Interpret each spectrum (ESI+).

MsmsSpectrum(spectrumId="S1", pepmass=262.1255, z="1+", data={247.146: 4.8, 205.982: 6.6, 131.032: (5.9, "C5H7O4+ (C6H13NO2 lost)"), 129.053: (5.8, "C6H9O3+ (C5H11NO3 lost)"), 107.046: 7.6, 104.108: (12.1, "C5H14NO+ (C6H6O5 lost)"), 103.039: (5.0, "C4H7O3+ (C7H13NO3 lost)"), 101.020: 7.0, 85.026: 4.5, 74.028: 4.0, 73.028: (100.0, "C3H5O2+ (C8H15NO4 lost)"), 70.064: (4.7, "C4H8N+ (C7H12O6 lost)"), 60.078: 35.8, 59.072: 11.3, 58.064: (20.0, "C3H8N+"), 57.033: (70.0, "C3H5O+")})
Assignment: Best ion formula, uncertain: C11H20NO6+. Confidence 0.52. Eluted at 241 s.

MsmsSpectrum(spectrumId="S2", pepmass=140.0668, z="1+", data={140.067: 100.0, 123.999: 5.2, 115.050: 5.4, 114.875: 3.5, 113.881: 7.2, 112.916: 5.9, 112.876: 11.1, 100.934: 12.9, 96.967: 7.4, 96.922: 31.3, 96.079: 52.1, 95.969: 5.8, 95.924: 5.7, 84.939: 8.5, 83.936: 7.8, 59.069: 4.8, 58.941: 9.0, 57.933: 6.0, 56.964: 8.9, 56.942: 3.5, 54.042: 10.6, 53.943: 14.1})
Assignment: Best ion formula, uncertain: C5H11NNaO2+. This scan alone may not settle the call. Eluted at 243 s.

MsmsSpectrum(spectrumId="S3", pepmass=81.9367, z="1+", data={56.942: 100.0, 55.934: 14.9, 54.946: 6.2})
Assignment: Likely inorganic or metal-containing ion. Confidence 0.80. Eluted at 244 s.

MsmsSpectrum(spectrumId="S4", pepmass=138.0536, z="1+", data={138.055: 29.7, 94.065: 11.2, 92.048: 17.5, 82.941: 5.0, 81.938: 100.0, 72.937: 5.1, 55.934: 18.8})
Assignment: Best ion formula, uncertain: C7H8NO2+. Some main peaks are unassigned, so the spectrum may be mixed. Eluted at 245 s.

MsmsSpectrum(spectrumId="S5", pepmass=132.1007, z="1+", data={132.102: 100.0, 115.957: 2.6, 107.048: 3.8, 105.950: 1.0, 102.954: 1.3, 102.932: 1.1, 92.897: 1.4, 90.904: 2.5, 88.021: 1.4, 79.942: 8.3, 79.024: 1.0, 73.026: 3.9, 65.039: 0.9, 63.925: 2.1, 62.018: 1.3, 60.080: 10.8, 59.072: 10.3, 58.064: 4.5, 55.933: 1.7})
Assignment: Likely formula C6H13NO2 ([M+H]+, ion C6H14NO2+). Eluted at 247 s.

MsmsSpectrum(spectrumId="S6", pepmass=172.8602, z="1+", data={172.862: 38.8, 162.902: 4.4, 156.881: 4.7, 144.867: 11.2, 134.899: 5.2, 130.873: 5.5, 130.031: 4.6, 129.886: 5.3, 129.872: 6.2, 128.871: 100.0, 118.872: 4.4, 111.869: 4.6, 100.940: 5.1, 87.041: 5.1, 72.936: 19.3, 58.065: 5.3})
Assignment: Likely inorganic or metal-containing ion. Confidence 0.80. Eluted at 247 s.

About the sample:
Organism or sample type: Antarctic bacteria
MS platform: Agilent QTOF
Treatment: sodium nitroprusside (SNP)
Project: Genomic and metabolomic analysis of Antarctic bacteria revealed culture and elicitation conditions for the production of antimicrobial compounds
